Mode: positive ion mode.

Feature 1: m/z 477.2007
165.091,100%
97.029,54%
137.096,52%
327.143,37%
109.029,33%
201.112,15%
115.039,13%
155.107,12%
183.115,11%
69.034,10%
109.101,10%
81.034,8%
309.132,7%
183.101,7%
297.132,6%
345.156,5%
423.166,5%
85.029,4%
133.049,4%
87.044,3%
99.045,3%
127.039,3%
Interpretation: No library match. No confident formula. Low-mass fragments fit 115.039 C5H7O3+, 109.101 C8H13+, 109.029 C6H5O2+, 97.029 C5H5O2+, 81.034 C5H5O+, 69.034 C4H5O+. Retention time: 4.6 min.

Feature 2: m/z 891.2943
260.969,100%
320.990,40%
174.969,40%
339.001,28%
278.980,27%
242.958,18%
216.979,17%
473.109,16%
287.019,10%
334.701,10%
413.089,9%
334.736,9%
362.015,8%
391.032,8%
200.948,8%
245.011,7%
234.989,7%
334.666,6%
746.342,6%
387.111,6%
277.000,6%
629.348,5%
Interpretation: Tentative composition C42H51O21+. This ion alone may not settle the call. Much of the strong signal is not assigned to this ion. Retention time: 5.0 min.

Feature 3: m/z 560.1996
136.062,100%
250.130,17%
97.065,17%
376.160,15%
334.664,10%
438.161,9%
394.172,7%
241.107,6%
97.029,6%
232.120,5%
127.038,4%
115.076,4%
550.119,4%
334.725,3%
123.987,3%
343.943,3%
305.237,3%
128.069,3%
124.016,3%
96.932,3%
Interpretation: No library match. No confident formula. Low-mass fragments fit 97.065 C6H9O+, 97.029 C5H5O2+. Retention time: 4.7 min.

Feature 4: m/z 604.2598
165.091,100% [C10H13O2+]
327.143,64% [C16H23O7+]
97.029,50% [C5H5O2+]
345.154,41% [C16H25O8+]
201.112,32% [C10H17O4+]
137.096,28% [C9H13O+]
109.028,26% [C6H5O2+]
423.164,19% [C21H27O9+]
183.101,13% [C10H15O3+]
297.134,11% [C15H21O6+]
155.106,10% [C9H15O2+]
309.132,9%
81.034,8% [C5H5O+]
477.200,7%
109.102,7% [C8H13+]
185.936,6%
115.038,6% [C5H7O3+]
577.289,6%
170.797,5%
133.973,5%
Interpretation: Tentative composition C27H42NO14+. Estimated probability 0.81. Retention time: 4.6 min.

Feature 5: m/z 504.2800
352.160,100% [C14H26NO9+]
130.086,28% [C6H12NO2+]
83.086,21% [C6H11+]
334.149,13% [C14H24NO8+]
352.115,5%
190.107,5% [C8H16NO4+]
71.050,4%
334.711,4%
135.117,4%
97.130,3%
420.346,3%
226.111,3%
69.902,3%
141.069,3%
413.364,2%
Interpretation: Tentative composition C24H42NO10+. A better scan would help confirm this. Estimated probability 0.75. Retention time: 4.3 min.
Structure candidates for C24H41NO10 [M+H]+, most likely first: CCC(C)C(NC(=O)CC1CCC(O)C1CC=CCCOC1OC(CO)C(O)C(O)C1O)C(=O)O 0.15; none of these 0.85

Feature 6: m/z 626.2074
121.028,100% [C7H5O2+]
283.081,47% [C13H15O7+]
265.071,31% [C13H13O6+]
139.039,20% [C7H7O3+]
334.680,14%
145.049,7% [C6H9O4+]
287.963,6%
82.931,6%
55.899,5%
212.175,5%
97.028,5% [C5H5O2+]
51.907,4%
Interpretation: C28H36NO15+; most likely C28H32O15 as [M+NH4]+. No structure assigned. Likely class: Cinnamic acids and derivatives. Estimated probability 0.89. Retention time: 4.1 min.

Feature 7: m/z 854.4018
249.060,100% [C9H13O8+]
105.018,74% [C3H5O4+]
231.049,40% [C9H11O7+]
83.086,30% [C6H11+]
145.049,24% [C6H9O4+]
127.039,23% [C6H7O3+]
85.029,13% [C4H5O2+]
747.459,9%
135.117,7% [C10H15+]
87.008,6% [C3H3O3+]
97.029,6% [C5H5O2+]
399.984,6% [C6H10NO19+]
109.029,5% [C6H5O2+]
801.942,4%
380.363,4%
481.250,4%
63.975,4%
154.031,3%
Interpretation: Tentative composition C38H64NO20+. Estimated probability 0.70. Retention time: 5.0 min.

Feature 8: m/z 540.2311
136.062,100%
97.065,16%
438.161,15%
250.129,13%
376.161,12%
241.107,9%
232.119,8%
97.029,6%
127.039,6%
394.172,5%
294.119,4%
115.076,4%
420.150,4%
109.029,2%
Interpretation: Tentative composition C28H34N3O8+. A better scan would help confirm this. Retention time: 4.7 min.

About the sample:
Source: Eryngium yuccifolium
Mass spectrometer: Orbitrap Fusion
Study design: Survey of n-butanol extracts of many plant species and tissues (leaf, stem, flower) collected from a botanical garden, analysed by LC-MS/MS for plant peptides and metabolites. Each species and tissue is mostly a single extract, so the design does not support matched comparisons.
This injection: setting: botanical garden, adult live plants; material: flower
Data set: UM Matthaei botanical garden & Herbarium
Keywords: Plant peptides
Repository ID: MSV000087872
